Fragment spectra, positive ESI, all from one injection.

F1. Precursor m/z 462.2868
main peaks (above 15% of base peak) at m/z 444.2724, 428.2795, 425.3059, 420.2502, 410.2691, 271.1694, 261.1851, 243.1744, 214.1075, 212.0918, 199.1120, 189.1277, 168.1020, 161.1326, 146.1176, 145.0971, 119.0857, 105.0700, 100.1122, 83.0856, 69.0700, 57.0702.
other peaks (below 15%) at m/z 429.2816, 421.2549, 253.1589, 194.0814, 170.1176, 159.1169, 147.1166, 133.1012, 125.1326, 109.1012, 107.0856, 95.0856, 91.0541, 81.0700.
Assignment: C26H40NO6+; most likely C26H39NO6 as [M+H]+. No structure assigned. Estimated probability 0.85. RT = 462 s.
Annotated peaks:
m/z 420.2502 C24H36O6+•
m/z 271.1694 C18H23O2+
m/z 261.1851 C17H25O2+
m/z 253.1589 C18H21O+
m/z 243.1744 C17H23O+
m/z 214.1075 C10H16NO4+
m/z 212.0918 C10H14NO4+
m/z 199.1120 C14H15O+
m/z 194.0814 C10H12NO3+
m/z 189.1277 C13H17O+
m/z 170.1176 C9H16NO2+
m/z 168.1020 C9H14NO2+
m/z 161.1326 C12H17+
m/z 159.1169 C12H15+
m/z 147.1166 C11H15+
m/z 146.1176 C7H16NO2+
m/z 133.1012 C10H13+
m/z 125.1326 C9H17+
m/z 119.0857 C9H11+
m/z 109.1012 C8H13+
m/z 107.0856 C8H11+
m/z 105.0700 C8H9+
m/z 100.1122 C6H14N+
m/z 95.0856 C7H11+
m/z 91.0541 C7H7+
m/z 83.0856 C6H11+
m/z 81.0700 C6H9+
m/z 69.0700 C5H9+
m/z 57.0702 C4H9+

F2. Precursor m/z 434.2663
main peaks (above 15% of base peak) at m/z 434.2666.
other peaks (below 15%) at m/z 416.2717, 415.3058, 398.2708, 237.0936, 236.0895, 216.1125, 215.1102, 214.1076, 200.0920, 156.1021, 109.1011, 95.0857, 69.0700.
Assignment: Composition C26H37NNaO3+; not identified further. This ion alone may not settle the call. RT = 464 s

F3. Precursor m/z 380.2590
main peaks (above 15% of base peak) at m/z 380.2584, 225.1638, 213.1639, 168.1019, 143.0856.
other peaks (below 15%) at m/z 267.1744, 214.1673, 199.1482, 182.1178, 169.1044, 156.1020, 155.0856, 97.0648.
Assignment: Candidate ion formulas, none certain: C25H34NO2+, score 0.85. The first would be C25H33NO2 as [M+H]+. Under C25H34NO2+: main product ions: 267.1744 C19H23O+, 225.1638 C17H21+, 213.1639 C16H21+, 199.1482 C15H19+, 182.1178 C10H16NO2+, 168.1019 C9H14NO2+, 156.1020 C8H14NO2+, 155.0856 C12H11+, 143.0856 C11H11+, 97.0648 C6H9O+. RT = 460 s

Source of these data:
Species: Alternaria
Instrument: Q Exactive
This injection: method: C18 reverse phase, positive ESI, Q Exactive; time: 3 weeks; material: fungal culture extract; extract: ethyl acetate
Study: Chemical and Genetic Fungal Diversity
Accession: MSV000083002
